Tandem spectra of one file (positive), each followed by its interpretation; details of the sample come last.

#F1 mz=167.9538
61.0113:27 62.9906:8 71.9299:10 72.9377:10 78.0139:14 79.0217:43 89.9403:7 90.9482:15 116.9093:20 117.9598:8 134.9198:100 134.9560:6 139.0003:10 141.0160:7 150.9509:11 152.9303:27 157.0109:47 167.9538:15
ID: Reads as iron adduct ion (FeC2H8O3S+). Estimated probability 0.97. Retention 0.9 min.

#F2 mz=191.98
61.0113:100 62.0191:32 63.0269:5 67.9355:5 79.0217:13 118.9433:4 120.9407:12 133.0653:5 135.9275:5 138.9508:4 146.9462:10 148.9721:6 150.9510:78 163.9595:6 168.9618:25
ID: Reads as inorganic or metal-containing ion. Estimated probability 0.80. Retention 0.9 min.

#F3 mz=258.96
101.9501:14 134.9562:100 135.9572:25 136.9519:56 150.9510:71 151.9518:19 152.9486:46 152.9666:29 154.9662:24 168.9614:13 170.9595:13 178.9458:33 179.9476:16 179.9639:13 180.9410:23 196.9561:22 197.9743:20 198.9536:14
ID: Reads as inorganic or metal-containing ion. Estimated probability 0.80. Retention 0.9 min.

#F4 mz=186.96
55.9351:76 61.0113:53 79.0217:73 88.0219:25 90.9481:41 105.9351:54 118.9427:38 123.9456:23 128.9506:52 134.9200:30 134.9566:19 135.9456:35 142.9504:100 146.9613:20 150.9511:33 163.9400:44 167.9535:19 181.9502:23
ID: Reads as inorganic or metal-containing ion. Estimated probability 0.80. Retention 0.9 min.

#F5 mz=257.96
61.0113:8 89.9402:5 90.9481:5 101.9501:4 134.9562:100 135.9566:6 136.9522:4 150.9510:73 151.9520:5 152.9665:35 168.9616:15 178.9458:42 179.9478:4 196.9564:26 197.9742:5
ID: Reads as inorganic or metal-containing ion. Estimated probability 0.80. Retention 0.9 min.

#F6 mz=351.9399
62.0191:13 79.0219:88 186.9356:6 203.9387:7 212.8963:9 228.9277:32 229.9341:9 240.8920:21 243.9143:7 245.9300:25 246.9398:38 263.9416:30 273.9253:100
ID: Reads as inorganic or metal-containing ion. Estimated probability 0.80. Retention 0.9 min.

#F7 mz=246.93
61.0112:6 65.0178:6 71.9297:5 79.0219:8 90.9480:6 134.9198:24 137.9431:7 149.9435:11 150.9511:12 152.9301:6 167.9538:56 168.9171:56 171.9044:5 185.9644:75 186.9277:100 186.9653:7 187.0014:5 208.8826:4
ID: Reads as inorganic or metal-containing ion. Estimated probability 0.80. Retention 0.9 min.

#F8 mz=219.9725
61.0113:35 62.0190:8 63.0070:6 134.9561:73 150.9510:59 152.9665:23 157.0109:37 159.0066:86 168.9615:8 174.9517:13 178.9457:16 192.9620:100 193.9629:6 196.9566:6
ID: Reads as inorganic or metal-containing ion. Estimated probability 0.80. Retention 0.9 min.

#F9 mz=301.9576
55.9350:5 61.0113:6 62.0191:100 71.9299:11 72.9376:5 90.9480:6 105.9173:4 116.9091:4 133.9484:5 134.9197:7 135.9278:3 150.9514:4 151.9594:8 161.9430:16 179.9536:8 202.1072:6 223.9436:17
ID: Reads as inorganic or metal-containing ion. Estimated probability 0.80. Retention 0.9 min.

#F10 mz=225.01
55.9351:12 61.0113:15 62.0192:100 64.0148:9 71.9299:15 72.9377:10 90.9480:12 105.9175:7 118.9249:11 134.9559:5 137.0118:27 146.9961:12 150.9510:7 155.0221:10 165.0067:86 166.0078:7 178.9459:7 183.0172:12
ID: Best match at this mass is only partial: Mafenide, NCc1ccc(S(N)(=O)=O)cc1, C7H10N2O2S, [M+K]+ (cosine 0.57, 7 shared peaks). Formula: undetermined. Retention 0.9 min.

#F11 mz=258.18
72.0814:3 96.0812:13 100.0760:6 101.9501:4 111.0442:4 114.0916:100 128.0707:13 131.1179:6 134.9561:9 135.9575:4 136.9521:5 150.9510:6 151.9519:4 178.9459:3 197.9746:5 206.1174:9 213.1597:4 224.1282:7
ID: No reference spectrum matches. Formula: undetermined. Small ions: 96.0812 C6H10N+. Retention 1.0 min.

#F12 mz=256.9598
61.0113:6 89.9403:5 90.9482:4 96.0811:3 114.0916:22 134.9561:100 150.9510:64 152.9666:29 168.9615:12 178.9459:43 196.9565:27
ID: Reads as inorganic or metal-containing ion. Estimated probability 0.80. Retention 1.0 min.

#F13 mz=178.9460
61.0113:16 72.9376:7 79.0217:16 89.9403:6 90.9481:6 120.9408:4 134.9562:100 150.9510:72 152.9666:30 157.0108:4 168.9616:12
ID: Reads as inorganic or metal-containing ion. Estimated probability 0.80. Retention 1.0 min.

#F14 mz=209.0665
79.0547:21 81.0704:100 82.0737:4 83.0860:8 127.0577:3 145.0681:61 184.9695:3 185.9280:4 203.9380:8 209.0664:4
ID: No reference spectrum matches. Formula: undetermined. Retention 1.0 min.

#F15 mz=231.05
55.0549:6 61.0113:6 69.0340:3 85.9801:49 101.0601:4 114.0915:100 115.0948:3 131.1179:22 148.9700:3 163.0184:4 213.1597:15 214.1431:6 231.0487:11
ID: Reads as inorganic or metal-containing ion. A better scan would help confirm this. Estimated probability 0.77. Retention 1.0 min.

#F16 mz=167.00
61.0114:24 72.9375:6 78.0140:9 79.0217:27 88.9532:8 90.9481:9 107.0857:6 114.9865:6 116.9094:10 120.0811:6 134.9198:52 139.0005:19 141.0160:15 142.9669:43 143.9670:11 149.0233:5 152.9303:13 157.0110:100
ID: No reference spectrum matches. Formula: undetermined. Retention 1.0 min.

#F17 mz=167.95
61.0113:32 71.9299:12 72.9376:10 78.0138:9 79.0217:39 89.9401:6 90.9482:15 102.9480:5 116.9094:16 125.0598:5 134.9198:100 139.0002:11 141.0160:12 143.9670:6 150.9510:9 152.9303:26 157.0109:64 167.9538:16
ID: Reads as inorganic or metal-containing ion. Estimated probability 0.80. Retention 1.0 min.

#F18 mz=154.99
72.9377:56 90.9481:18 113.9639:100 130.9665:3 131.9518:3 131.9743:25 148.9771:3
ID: Reads as inorganic or metal-containing ion. Estimated probability 0.80. Retention 1.0 min.

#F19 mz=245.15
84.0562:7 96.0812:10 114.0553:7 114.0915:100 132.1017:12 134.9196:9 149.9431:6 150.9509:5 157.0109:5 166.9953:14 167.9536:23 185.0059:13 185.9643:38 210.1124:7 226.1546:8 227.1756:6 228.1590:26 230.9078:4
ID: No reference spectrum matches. Formula: undetermined. Small ions: 114.0553 C5H8NO2+, 96.0812 C6H10N+. Retention 1.0 min.

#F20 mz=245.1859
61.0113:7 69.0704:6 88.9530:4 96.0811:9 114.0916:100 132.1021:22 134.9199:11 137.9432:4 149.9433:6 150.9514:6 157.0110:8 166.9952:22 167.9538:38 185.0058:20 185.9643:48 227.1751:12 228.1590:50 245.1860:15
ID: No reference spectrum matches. Formula: undetermined. Small ions: 96.0811 C6H10N+, 69.0704 C5H9+. Retention 1.0 min.

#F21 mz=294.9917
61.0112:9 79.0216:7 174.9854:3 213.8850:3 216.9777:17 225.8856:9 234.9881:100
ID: Reads as inorganic or metal-containing ion. Estimated probability 0.80. Retention 1.1 min.

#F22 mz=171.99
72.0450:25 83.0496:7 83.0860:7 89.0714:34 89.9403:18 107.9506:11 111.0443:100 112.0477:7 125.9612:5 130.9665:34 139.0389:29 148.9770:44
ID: Reads as inorganic or metal-containing ion. A better scan would help confirm this. Estimated probability 0.78. Retention 1.1 min.

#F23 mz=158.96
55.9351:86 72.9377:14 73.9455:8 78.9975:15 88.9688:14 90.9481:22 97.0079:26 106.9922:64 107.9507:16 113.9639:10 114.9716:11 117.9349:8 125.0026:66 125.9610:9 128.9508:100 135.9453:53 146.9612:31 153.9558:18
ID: Reads as inorganic or metal-containing ion. Estimated probability 0.80. Retention 1.1 min.

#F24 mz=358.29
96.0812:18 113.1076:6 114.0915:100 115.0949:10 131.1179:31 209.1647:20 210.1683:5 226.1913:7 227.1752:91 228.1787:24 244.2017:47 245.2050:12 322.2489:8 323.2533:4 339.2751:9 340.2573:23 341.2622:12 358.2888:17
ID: Likely formula C18H36N4O3 ([M+H]+, ion C18H37N4O3+). What was isolated is the M+1 isotope of that ion. Estimated probability 0.89. Retention 1.1 min.

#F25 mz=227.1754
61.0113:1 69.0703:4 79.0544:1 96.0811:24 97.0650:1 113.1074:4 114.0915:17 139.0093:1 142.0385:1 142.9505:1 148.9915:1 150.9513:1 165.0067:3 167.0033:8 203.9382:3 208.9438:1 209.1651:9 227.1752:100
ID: Possibly a dimer of the ion at 114.0915. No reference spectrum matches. Formula: undetermined. Small ions: 113.1074 C6H13N2+, 96.0811 C6H10N+, 69.0703 C5H9+. Retention 1.1 min.

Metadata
Sample origin: Euphorbiaceae
Acquired on: Q-Exactive Plus
Preparation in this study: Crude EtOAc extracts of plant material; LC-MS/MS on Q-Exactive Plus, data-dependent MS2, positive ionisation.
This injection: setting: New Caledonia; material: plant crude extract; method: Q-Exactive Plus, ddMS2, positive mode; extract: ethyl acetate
Dataset: New Caledonian Euphorbiaceae part2
